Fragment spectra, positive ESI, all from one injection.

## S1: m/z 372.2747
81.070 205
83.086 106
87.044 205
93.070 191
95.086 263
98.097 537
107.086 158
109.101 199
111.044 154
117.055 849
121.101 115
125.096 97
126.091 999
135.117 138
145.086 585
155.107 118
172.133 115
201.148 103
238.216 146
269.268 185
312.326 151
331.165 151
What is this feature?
Tentative composition C20H38NO5+. (p = 0.80). It comes off at 10.1 min.
Annotated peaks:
- 238.216 C15H28NO+
- 201.148 C11H21O3+
- 172.133 C9H18NO2+
- 155.107 C9H15O2+
- 145.086 C7H13O3+
- 135.117 C10H15+
- 126.091 C7H12NO+
- 125.096 C8H13O+
- 121.101 C9H13+
- 117.055 C5H9O3+
- 111.044 C6H7O2+
- 109.101 C8H13+
- 107.086 C8H11+
- 98.097 C6H12N+
- 95.086 C7H11+
- 93.070 C7H9+
- 87.044 C4H7O2+
- 83.086 C6H11+
- 81.070 C6H9+

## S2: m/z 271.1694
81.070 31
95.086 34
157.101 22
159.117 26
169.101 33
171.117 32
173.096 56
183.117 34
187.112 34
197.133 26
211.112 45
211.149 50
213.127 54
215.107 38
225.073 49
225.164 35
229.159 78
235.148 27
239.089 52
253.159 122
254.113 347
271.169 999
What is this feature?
Composition C18H23O2+; not identified further. (p = 0.93). It comes off at 10.1 min.
Annotated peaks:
- 271.169 C18H23O2+ (precursor)
- 253.159 C18H21O+
- 235.148 C18H19+
- 229.159 C16H21O+
- 225.164 C17H21+
- 215.107 C14H15O2+
- 213.127 C15H17O+
- 211.149 C16H19+
- 211.112 C15H15O+
- 197.133 C15H17+
- 187.112 C13H15O+
- 183.117 C14H15+
- 173.096 C12H13O+
- 171.117 C13H15+
- 169.101 C13H13+
- 159.117 C12H15+
- 157.101 C12H13+
- 95.086 C7H11+
- 81.070 C6H9+

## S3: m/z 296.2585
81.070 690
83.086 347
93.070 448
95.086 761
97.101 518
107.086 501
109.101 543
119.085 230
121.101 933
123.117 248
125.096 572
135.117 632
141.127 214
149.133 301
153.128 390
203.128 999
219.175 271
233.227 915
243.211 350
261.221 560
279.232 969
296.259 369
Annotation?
Composition C18H34NO2+; not identified further. (p = 1.00). It comes off at 10.4 min.
Annotated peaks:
- 296.259 C18H34NO2+ (precursor)
- 279.232 C18H31O2+
- 261.221 C18H29O+
- 243.211 C18H27+
- 233.227 C17H29+
- 219.175 C15H23O+
- 153.128 C10H17O+
- 149.133 C11H17+
- 141.127 C9H17O+
- 135.117 C10H15+
- 125.096 C8H13O+
- 123.117 C9H15+
- 121.101 C9H13+
- 119.085 C9H11+
- 109.101 C8H13+
- 107.086 C8H11+
- 97.101 C7H13+
- 95.086 C7H11+
- 93.070 C7H9+
- 83.086 C6H11+
- 81.070 C6H9+

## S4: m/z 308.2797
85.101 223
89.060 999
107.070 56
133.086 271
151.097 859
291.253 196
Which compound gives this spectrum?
Tentatively 2-[2-(2-decoxyethoxy)ethoxy]ethanol, CCCCCCCCCCOCCOCCOCCO or a related isomer (C16H34O4, [M+NH4]+). Likely class: Organooxygen compounds. (p = 0.56). It comes off at 10.4 min.
Annotated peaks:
- 291.253 C16H35O4+
- 151.097 C6H15O4+
- 107.070 C4H11O3+
- 85.101 C6H13+
Candidates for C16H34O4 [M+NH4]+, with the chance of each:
- 2-[2-(2-decoxyethoxy)ethoxy]ethanol, CCCCCCCCCCOCCOCCOCCO, p=0.56
- 2-[2-[2-(8-methylnonoxy)ethoxy]ethoxy]ethanol, CC(C)CCCCCCCOCCOCCOCCO, p=0.11
- not listed, p=0.33

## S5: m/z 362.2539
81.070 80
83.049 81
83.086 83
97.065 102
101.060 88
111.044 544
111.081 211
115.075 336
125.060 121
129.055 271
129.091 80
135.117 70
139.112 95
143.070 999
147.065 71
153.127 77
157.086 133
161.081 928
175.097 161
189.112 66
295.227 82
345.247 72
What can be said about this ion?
Ion C18H36NO6+, likely [M+NH4]+ of C18H32O6; structure open. (p = 0.87). It comes off at 10.5 min.
Annotated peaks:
- 189.112 C9H17O4+
- 175.097 C8H15O4+
- 161.081 C7H13O4+
- 157.086 C8H13O3+
- 153.127 C10H17O+
- 147.065 C6H11O4+
- 143.070 C7H11O3+
- 139.112 C9H15O+
- 135.117 C10H15+
- 129.091 C7H13O2+
- 129.055 C6H9O3+
- 125.060 C7H9O2+
- 115.075 C6H11O2+
- 111.081 C7H11O+
- 111.044 C6H7O2+
- 101.060 C5H9O2+
- 97.065 C6H9O+
- 83.086 C6H11+
- 83.049 C5H7O+
- 81.070 C6H9+

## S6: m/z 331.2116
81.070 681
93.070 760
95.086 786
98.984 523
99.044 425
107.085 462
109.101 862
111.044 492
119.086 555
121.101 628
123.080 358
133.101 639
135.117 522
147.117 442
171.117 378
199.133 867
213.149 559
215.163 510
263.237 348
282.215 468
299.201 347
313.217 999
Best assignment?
Ion C17H31O6+, likely [M+H]+ of C17H30O6; structure open. Likely class: Fatty Acyls. A better scan would help confirm this. (p = 0.89). It comes off at 10.5 min.
Annotated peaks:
- 213.149 C12H21O3+
- 199.133 C11H19O3+
- 171.117 C13H15+
- 147.117 C11H15+
- 135.117 C10H15+
- 133.101 C10H13+
- 123.080 C8H11O+
- 121.101 C9H13+
- 119.086 C9H11+
- 111.044 C6H7O2+
- 109.101 C8H13+
- 107.085 C8H11+
- 99.044 C5H7O2+
- 95.086 C7H11+
- 93.070 C7H9+
- 81.070 C6H9+

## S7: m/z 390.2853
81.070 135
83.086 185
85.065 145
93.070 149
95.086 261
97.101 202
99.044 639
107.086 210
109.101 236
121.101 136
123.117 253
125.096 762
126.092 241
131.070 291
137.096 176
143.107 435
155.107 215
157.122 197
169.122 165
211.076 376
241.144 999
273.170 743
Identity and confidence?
Composition C20H40NO6+; not identified further. A better scan would help confirm this. (p = 0.94). It comes off at 10.6 min.
Annotated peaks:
- 273.170 C14H25O5+
- 169.122 C10H17O2+
- 157.122 C9H17O2+
- 155.107 C9H15O2+
- 143.107 C8H15O2+
- 137.096 C9H13O+
- 131.070 C6H11O3+
- 125.096 C8H13O+
- 123.117 C9H15+
- 121.101 C9H13+
- 109.101 C8H13+
- 107.086 C8H11+
- 99.044 C5H7O2+
- 97.101 C7H13+
- 95.086 C7H11+
- 93.070 C7H9+
- 85.065 C5H9O+
- 83.086 C6H11+
- 81.070 C6H9+

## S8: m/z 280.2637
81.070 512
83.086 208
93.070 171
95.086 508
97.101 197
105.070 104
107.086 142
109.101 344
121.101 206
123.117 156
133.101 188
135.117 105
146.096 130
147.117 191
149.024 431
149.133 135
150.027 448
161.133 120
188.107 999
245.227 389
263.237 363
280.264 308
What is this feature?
Composition C18H34NO+; not identified further. (p = 0.97). It comes off at 10.7 min.
Annotated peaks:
- 280.264 C18H34NO+ (precursor)
- 263.237 C18H31O+
- 245.227 C18H29+
- 149.133 C11H17+
- 147.117 C11H15+
- 135.117 C10H15+
- 133.101 C10H13+
- 123.117 C9H15+
- 121.101 C9H13+
- 109.101 C8H13+
- 107.086 C8H11+
- 105.070 C8H9+
- 97.101 C7H13+
- 95.086 C7H11+
- 93.070 C7H9+
- 83.086 C6H11+
- 81.070 C6H9+

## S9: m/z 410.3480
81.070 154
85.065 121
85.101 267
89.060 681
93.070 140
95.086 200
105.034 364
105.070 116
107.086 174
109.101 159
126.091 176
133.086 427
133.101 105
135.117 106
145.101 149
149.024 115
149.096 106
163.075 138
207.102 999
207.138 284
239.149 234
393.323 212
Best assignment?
Composition C21H48NO6+; not identified further. Likely class: Organooxygen compounds. (p = 1.00). It comes off at 10.8 min.
Annotated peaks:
- 393.323 C21H45O6+
- 239.149 C10H23O6+
- 207.138 C13H19O2+
- 149.096 C10H13O+
- 145.101 C11H13+
- 135.117 C10H15+
- 133.101 C10H13+
- 109.101 C8H13+
- 107.086 C8H11+
- 105.070 C8H9+
- 105.034 C7H5O+
- 95.086 C7H11+
- 93.070 C7H9+
- 85.101 C6H13+
- 85.065 C5H9O+
- 81.070 C6H9+

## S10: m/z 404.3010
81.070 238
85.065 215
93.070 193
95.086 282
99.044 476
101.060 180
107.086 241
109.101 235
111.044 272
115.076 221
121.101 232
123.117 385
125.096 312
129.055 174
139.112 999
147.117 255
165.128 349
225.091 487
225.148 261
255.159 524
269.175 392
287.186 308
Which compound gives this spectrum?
Tentative composition C21H42NO6+. (p = 0.53). It comes off at 10.8 min.
Annotated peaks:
- 287.186 C15H27O5+
- 165.128 C11H17O+
- 147.117 C11H15+
- 139.112 C9H15O+
- 129.055 C6H9O3+
- 125.096 C8H13O+
- 123.117 C9H15+
- 121.101 C9H13+
- 115.076 C6H11O2+
- 111.044 C6H7O2+
- 109.101 C8H13+
- 107.086 C8H11+
- 101.060 C5H9O2+
- 99.044 C5H7O2+
- 95.086 C7H11+
- 93.070 C7H9+
- 85.065 C5H9O+
- 81.070 C6H9+

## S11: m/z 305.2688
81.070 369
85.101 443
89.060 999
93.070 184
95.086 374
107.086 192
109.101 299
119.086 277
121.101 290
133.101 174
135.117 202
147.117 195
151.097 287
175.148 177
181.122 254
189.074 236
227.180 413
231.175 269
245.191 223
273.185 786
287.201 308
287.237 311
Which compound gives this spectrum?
Tentatively 2-[2-(2-undecoxyethoxy)ethoxy]ethanol, CCCCCCCCCCCOCCOCCOCCO or a related isomer (C17H36O4, [M+H]+). Likely class: Organooxygen compounds. (p = 0.50). It comes off at 10.8 min.
Annotated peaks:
- 151.097 C6H15O4+
- 147.117 C11H15+
- 135.117 C10H15+
- 133.101 C10H13+
- 121.101 C9H13+
- 119.086 C9H11+
- 109.101 C8H13+
- 107.086 C8H11+
- 95.086 C7H11+
- 93.070 C7H9+
- 85.101 C6H13+
- 81.070 C6H9+
Candidates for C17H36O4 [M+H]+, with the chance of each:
- 2-[2-(2-undecoxyethoxy)ethoxy]ethanol, CCCCCCCCCCCOCCOCCOCCO, p=0.23
- not listed, p=0.77

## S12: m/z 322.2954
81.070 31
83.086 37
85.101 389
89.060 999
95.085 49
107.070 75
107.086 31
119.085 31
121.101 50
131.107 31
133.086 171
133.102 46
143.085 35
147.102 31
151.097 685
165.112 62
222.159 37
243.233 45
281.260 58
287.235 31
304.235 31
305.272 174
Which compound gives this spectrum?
Tentatively 2-[2-(2-undecoxyethoxy)ethoxy]ethanol, CCCCCCCCCCCOCCOCCOCCO or a related isomer (C17H36O4, [M+NH4]+). Likely class: Organooxygen compounds. (p = 0.67). It comes off at 10.8 min.
Annotated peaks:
- 243.233 C15H31O2+
- 165.112 C7H17O4+
- 151.097 C6H15O4+
- 133.102 C10H13+
- 121.101 C9H13+
- 107.070 C4H11O3+
- 95.085 C7H11+
- 85.101 C6H13+
Candidates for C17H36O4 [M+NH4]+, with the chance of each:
- 2-[2-(2-undecoxyethoxy)ethoxy]ethanol, CCCCCCCCCCCOCCOCCOCCO, p=0.67
- 2-[2-[2-(9-methyldecoxy)ethoxy]ethoxy]ethanol, CC(C)CCCCCCCCOCCOCCOCCO, p=0.07
- not listed, p=0.26

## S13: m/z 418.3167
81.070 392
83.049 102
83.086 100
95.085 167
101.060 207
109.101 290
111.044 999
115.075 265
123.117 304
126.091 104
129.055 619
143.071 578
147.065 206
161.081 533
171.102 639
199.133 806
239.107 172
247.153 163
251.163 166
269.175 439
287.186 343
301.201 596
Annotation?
Ion C22H44NO6+, likely [M+NH4]+ of C22H40O6; structure open. (p = 0.76). It comes off at 10.9 min.
Annotated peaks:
- 301.201 C16H29O5+
- 287.186 C15H27O5+
- 199.133 C11H19O3+
- 171.102 C9H15O3+
- 161.081 C7H13O4+
- 147.065 C6H11O4+
- 143.071 C7H11O3+
- 129.055 C6H9O3+
- 123.117 C9H15+
- 115.075 C6H11O2+
- 111.044 C6H7O2+
- 109.101 C8H13+
- 101.060 C5H9O2+
- 95.085 C7H11+
- 83.086 C6H11+
- 83.049 C5H7O+
- 81.070 C6H9+

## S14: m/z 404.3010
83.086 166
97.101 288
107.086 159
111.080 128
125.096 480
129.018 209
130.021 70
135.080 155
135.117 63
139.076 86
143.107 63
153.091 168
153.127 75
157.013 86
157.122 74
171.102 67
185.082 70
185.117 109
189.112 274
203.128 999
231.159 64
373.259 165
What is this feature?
Ion C21H42NO6+, likely [M+NH4]+ of C21H38O6; structure open. (p = 0.86). It comes off at 10.9 min.
Annotated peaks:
- 373.259 C20H37O6+
- 231.159 C12H23O4+
- 203.128 C10H19O4+
- 189.112 C9H17O4+
- 185.117 C10H17O3+
- 185.082 C9H13O4+
- 171.102 C9H15O3+
- 157.122 C9H17O2+
- 157.013 C6H5O5+
- 153.127 C10H17O+
- 153.091 C9H13O2+
- 143.107 C8H15O2+
- 139.076 C8H11O2+
- 135.117 C10H15+
- 135.080 C9H11O+
- 129.018 C5H5O4+
- 125.096 C8H13O+
- 111.080 C7H11O+
- 107.086 C8H11+
- 97.101 C7H13+
- 83.086 C6H11+

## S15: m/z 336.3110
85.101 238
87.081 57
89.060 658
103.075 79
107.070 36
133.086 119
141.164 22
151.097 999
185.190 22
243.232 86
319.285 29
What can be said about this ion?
Likely Triethylene Glycol Monododecyl Ether, CCCCCCCCCCCCOCCOCCOCCO or a close isomer (C18H38O4, [M+NH4]+). Likely class: Organooxygen compounds. (p = 0.71). It comes off at 10.9 min.
Annotated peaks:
- 243.232 C15H31O2+
- 151.097 C6H15O4+
- 103.075 C5H11O2+
- 87.081 C5H11O+
- 85.101 C6H13+
Candidates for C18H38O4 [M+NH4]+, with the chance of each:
- Triethylene Glycol Monododecyl Ether, CCCCCCCCCCCCOCCOCCOCCO, p=0.71
- 2-[2-[2-(10-methylundecoxy)ethoxy]ethoxy]ethanol, CC(C)CCCCCCCCCOCCOCCOCCO, p=0.06
- 2-[2-[2-(3-methylundecoxy)ethoxy]ethoxy]ethanol, CCCCCCCCC(C)CCOCCOCCOCCO, p=0.05
- 2-[2-[2-(9-methylundecoxy)ethoxy]ethoxy]ethanol, CCC(C)CCCCCCCCOCCOCCOCCO, p=0.04
- 2-[2-[2-(5-methylundecoxy)ethoxy]ethoxy]ethanol, CCCCCCC(C)CCCCOCCOCCOCCO, p=0.03
- not listed, p=0.11

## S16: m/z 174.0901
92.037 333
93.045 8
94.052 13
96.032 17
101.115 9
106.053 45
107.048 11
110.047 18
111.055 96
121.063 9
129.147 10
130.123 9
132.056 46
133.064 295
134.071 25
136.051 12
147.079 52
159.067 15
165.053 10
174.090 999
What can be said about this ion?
Mass differences fit HCN to 147.079. Low-mass fragments fit 134.071 C7H8N3+, 132.056 C7H6N3+. Formula: undetermined. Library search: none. It comes off at 11.0 min.

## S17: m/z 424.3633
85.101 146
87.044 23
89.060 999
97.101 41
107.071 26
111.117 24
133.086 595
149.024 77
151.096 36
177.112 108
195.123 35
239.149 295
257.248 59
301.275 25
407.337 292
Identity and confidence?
Likely Laureth-5, CCCCCCCCCCCCOCCOCCOCCOCCOCCO or a close isomer (C22H46O6, [M+NH4]+). Likely class: Organooxygen compounds. (p = 0.82). It comes off at 11.0 min.
Annotated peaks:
- 407.337 C22H47O6+
- 239.149 C10H23O6+
- 97.101 C7H13+
- 85.101 C6H13+
Candidates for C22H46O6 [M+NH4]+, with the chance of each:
- Laureth-5, CCCCCCCCCCCCOCCOCCOCCOCCOCCO, p=0.82
- not listed, p=0.18

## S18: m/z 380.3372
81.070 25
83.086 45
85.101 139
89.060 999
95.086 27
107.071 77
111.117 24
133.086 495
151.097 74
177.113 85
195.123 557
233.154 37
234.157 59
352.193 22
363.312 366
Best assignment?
Likely 3,6,9,12-Tetraoxatetracosan-1-ol, CCCCCCCCCCCCOCCOCCOCCOCCO or a close isomer (C20H42O5, [M+NH4]+). Likely class: Organooxygen compounds. (p = 0.83). It comes off at 11.0 min.
Annotated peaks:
- 363.312 C20H43O5+
- 195.123 C8H19O5+
- 151.097 C6H15O4+
- 107.071 C4H11O3+
- 85.101 C6H13+
- 83.086 C6H11+
Candidates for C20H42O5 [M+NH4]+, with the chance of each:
- 3,6,9,12-Tetraoxatetracosan-1-ol, CCCCCCCCCCCCOCCOCCOCCOCCO, p=0.83
- 2-[2-[2-[2-(3-methylundecoxy)ethoxy]ethoxy]ethoxy]ethanol, CCCCCCCCC(C)CCOCCOCCOCCOCCO, p=0.06
- not listed, p=0.11

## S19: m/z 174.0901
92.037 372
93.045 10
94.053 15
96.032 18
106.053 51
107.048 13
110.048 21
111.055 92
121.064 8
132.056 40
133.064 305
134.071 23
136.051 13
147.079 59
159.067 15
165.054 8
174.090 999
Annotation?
Mass differences fit HCN to 147.079. Low-mass fragments fit 134.071 C7H8N3+, 132.056 C7H6N3+. Formula: undetermined. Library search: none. It comes off at 11.1 min.

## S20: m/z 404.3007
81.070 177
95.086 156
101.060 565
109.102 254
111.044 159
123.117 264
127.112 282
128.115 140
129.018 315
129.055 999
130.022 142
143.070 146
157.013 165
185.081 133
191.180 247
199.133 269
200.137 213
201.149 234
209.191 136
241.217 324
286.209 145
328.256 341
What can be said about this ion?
Ion C21H42NO6+, likely [M+NH4]+ of C21H38O6; structure open. A better scan would help confirm this. (p = 0.84). It comes off at 11.1 min.
Annotated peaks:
- 241.217 C15H29O2+
- 209.191 C14H25O+
- 201.149 C11H21O3+
- 199.133 C11H19O3+
- 191.180 C14H23+
- 185.081 C9H13O4+
- 157.013 C6H5O5+
- 143.070 C7H11O3+
- 129.055 C6H9O3+
- 129.018 C5H5O4+
- 127.112 C8H15O+
- 123.117 C9H15+
- 111.044 C6H7O2+
- 109.102 C8H13+
- 101.060 C5H9O2+
- 95.086 C7H11+
- 81.070 C6H9+

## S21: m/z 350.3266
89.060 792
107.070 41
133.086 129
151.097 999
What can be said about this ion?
Tentatively 2-[2-(2-tridecoxyethoxy)ethoxy]ethanol, CCCCCCCCCCCCCOCCOCCOCCO or a related isomer (C19H40O4, [M+NH4]+). Likely class: Organooxygen compounds. (p = 0.50). It comes off at 11.1 min.
Annotated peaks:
- 151.097 C6H15O4+
- 107.070 C4H11O3+
Candidates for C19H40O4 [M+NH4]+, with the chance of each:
- 2-[2-(2-tridecoxyethoxy)ethoxy]ethanol, CCCCCCCCCCCCCOCCOCCOCCO, p=0.50
- 2-[2-(2-tridecan-2-yloxyethoxy)ethoxy]ethanol, CCCCCCCCCCCC(C)OCCOCCOCCO, p=0.09
- not listed, p=0.41

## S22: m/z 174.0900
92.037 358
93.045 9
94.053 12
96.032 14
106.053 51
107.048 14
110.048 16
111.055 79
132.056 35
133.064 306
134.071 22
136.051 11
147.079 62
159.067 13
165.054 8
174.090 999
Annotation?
Mass differences fit HCN to 147.079. Low-mass fragments fit 134.071 C7H8N3+, 132.056 C7H6N3+. Formula: undetermined. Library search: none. It comes off at 11.2 min.

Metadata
Source given for the study: environmental samples
Acquired on: Q Exactive
Material: reef water dissolved organic matter
Setting: coral reef
Data set: Moorea2021 Diel PearlJam Recharge
